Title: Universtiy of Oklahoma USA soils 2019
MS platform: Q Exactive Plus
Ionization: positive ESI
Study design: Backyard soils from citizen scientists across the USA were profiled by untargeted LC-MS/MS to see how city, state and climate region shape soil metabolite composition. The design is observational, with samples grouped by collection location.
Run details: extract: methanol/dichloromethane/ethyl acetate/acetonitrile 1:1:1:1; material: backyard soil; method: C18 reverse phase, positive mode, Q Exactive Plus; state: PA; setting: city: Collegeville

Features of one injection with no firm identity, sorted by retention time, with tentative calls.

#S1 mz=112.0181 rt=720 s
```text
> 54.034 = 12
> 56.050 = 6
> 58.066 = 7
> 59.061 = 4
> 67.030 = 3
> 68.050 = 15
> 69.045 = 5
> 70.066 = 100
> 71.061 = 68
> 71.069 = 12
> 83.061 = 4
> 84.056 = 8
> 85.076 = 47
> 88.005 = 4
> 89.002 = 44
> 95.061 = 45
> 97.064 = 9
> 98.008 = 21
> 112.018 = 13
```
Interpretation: No confident match or formula.

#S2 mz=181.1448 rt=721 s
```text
> 56.050 = 12 (C3H6N+)
> 57.935 = 10
> 59.061 = 13 (C2H7N2+)
> 70.066 = 21 (C4H8N+)
> 82.065 = 11 (C5H8N+ (loss of C4H9N3))
> 83.061 = 10 (C4H7N2+ (loss of C5H10N2))
> 85.076 = 13 (C4H9N2+ (loss of C5H8N2))
> 95.061 = 11 (C5H7N2+ (loss of C4H10N2))
> 97.076 = 28 (C5H9N2+ (loss of C4H8N2))
> 98.072 = 18 (C4H8N3+ (loss of C5H9N))
> 99.056 = 39
> 109.076 = 9 (C6H9N2+ (loss of C3H8N2))
> 110.071 = 14 (C5H8N3+ (loss of C4H9N))
> 111.092 = 20 (C6H11N2+ (loss of C3H6N2))
> 112.087 = 18 (C5H10N3+ (loss of C4H7N))
> 116.972 = 63
> 122.071 = 21 (C6H8N3+ (loss of C3H9N))
> 123.092 = 33 (C7H11N2+ (loss of C2H6N2))
> 135.066 = 10
> 136.087 = 21 (C7H10N3+ (loss of C2H7N))
> 138.102 = 54 (C7H12N3+ (loss of C2H5N))
> 139.086 = 13
> 139.098 = 37 (C6H11N4+ (loss of C3H6))
> 139.988 = 42
> 140.118 = 12 (C7H14N3+ (loss of C2H3N))
> 164.081 = 20
> 164.118 = 31 (C9H14N3+ (loss of NH3))
> 181.145 = 100 (C9H17N4+ precursor)
```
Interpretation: Best ion formula, uncertain: C9H17N4+.

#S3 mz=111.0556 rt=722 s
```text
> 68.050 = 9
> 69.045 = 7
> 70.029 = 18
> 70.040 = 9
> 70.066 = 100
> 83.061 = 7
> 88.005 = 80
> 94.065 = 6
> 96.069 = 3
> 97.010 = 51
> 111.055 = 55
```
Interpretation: Best ion formula, uncertain: C5H7N2O+. This spectrum alone may not be enough to confirm it.

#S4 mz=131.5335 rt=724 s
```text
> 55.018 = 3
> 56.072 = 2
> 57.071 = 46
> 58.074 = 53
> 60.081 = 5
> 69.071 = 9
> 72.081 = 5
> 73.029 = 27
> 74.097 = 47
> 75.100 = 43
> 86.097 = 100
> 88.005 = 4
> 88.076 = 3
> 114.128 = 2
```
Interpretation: Unknown.

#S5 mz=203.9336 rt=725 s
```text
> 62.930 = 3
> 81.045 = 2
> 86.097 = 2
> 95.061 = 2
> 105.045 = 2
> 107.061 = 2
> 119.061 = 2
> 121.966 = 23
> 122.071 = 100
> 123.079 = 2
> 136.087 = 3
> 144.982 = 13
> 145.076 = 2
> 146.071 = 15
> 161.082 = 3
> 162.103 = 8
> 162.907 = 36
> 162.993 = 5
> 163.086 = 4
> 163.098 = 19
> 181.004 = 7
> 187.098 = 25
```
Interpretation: Reads as inorganic or metal-containing ion. A better scan would help confirm this.

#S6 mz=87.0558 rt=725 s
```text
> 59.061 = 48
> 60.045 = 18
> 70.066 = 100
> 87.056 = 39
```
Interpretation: Ion formula C3H7N2O+; adduct and structure open. A better scan would help confirm this.

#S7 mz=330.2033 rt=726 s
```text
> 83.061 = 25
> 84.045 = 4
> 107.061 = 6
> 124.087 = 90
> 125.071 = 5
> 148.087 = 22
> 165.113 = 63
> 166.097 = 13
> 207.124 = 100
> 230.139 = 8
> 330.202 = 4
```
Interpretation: Tentative formulas, best first: C16H24N7O+ (100% of fragment height). By mass alone: 166.097 C8H12N3O+, 124.087 C6H10N3+, 107.061 C6H7N2+, 83.061 C4H7N2+.

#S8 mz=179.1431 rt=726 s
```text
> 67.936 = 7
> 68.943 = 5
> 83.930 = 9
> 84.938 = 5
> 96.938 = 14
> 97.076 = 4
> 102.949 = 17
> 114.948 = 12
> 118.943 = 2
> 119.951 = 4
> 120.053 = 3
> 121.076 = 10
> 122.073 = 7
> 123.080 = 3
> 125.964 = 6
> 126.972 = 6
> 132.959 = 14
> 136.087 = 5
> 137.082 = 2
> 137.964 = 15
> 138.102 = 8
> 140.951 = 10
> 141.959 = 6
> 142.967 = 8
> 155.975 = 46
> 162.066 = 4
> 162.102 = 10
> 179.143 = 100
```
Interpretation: Best ion formula, uncertain: C12H19O+. This spectrum alone may not be enough to confirm it.

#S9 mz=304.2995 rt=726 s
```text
> 58.066 = 28 (C3H8N+)
> 90.977 = 8
> 91.055 = 86 (C7H7+)
> 113.060 = 5
> 212.237 = 23 (C14H30N+ (loss of C7H8))
> 304.299 = 100 (C21H38N+ precursor)
```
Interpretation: [M]+ of C21H38N; a weak lead is Benzododecinium, CCCCCCCCCCCC[N+](C)(C)Cc1ccccc1 or something close to it. Likely class: Benzene and substituted derivatives.
Candidates for C21H38N [M]+, with the chance of each: 63% Benzododecinium, CCCCCCCCCCCC[N+](C)(C)Cc1ccccc1; 37% other

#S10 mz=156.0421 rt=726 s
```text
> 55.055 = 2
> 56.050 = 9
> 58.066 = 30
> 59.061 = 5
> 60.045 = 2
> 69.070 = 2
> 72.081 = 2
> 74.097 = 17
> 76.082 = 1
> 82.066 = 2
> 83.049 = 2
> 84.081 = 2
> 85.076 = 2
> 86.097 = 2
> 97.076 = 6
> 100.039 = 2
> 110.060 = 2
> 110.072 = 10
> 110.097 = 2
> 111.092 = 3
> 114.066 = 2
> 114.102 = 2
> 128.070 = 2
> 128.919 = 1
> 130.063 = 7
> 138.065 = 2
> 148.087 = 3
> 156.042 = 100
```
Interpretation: Best ion formula, uncertain: C5H11KNO2+.

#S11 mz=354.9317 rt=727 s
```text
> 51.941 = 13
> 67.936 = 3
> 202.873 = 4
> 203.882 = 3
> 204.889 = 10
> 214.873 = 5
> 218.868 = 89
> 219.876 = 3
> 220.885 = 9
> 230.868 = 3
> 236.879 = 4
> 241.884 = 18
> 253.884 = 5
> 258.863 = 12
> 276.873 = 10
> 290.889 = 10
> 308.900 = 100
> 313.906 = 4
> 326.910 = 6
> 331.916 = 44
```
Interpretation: Reads as inorganic or metal-containing ion.

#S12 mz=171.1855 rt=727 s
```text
> 55.055 = 9 (C4H7+)
> 72.045 = 25
> 72.081 = 9 (C4H10N+ (loss of C6H13N))
> 83.086 = 7 (C6H11+ (loss of C4H12N2))
> 84.045 = 3
> 88.953 = 19
> 89.071 = 26
> 100.112 = 100 (C6H14N+ (loss of C4H9N))
> 113.107 = 2
> 128.144 = 6 (C8H18N+ (loss of C2H5N))
> 129.979 = 3
> 171.185 = 6 (C10H23N2+ precursor)
```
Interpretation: Likely formula C10H22N2 ([M+H]+, ion C10H23N2+).

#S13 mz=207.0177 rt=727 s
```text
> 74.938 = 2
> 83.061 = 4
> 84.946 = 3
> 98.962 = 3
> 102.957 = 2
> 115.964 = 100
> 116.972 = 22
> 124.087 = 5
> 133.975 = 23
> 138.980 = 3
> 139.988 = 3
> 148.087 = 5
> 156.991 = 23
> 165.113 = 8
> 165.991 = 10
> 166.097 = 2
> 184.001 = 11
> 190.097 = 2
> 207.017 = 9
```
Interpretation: Reads as inorganic or metal-containing ion.

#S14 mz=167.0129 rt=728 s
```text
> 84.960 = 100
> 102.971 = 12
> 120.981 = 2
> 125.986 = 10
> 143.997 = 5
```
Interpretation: Reads as inorganic or metal-containing ion.

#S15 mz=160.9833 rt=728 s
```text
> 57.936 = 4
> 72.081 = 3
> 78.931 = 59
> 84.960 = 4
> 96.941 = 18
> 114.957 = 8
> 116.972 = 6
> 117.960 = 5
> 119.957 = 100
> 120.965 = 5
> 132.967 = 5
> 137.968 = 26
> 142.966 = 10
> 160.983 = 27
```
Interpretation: Reads as inorganic or metal-containing ion.

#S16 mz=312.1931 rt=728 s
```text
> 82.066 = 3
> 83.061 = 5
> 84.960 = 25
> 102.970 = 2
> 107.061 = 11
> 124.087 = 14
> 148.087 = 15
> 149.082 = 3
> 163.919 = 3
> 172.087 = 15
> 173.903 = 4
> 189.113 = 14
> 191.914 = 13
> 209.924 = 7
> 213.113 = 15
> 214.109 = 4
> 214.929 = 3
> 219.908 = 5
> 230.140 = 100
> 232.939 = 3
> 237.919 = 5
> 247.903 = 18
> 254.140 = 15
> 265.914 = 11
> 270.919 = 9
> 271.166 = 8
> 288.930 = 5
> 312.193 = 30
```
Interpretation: Tentative formulas, best first: C16H22N7+ (60% of fragment height). By mass alone: 148.087 C8H10N3+, 124.087 C6H10N3+, 107.061 C6H7N2+.

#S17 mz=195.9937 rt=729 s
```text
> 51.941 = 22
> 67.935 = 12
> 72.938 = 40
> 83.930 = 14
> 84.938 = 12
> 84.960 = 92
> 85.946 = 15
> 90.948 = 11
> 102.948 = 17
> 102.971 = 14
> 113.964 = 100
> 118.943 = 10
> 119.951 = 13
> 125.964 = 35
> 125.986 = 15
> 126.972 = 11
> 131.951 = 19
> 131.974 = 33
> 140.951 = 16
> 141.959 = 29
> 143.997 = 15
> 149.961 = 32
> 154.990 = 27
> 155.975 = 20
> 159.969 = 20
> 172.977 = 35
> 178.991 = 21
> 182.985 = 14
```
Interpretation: Reads as inorganic or metal-containing ion.

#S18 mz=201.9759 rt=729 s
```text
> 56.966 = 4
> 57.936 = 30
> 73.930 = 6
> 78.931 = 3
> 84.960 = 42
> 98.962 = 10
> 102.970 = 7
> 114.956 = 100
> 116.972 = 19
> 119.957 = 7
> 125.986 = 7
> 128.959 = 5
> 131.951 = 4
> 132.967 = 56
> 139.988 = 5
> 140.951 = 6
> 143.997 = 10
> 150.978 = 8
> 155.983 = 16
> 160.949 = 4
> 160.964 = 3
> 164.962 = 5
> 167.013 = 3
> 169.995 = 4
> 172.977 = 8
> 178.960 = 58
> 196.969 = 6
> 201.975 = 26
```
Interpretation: Reads as inorganic or metal-containing ion.

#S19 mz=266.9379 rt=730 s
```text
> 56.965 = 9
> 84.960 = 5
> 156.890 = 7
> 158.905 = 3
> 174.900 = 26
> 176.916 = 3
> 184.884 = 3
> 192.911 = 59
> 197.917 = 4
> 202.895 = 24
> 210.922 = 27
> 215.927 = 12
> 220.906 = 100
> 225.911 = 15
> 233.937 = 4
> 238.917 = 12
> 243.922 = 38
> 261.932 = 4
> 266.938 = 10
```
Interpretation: Reads as inorganic or metal-containing ion.
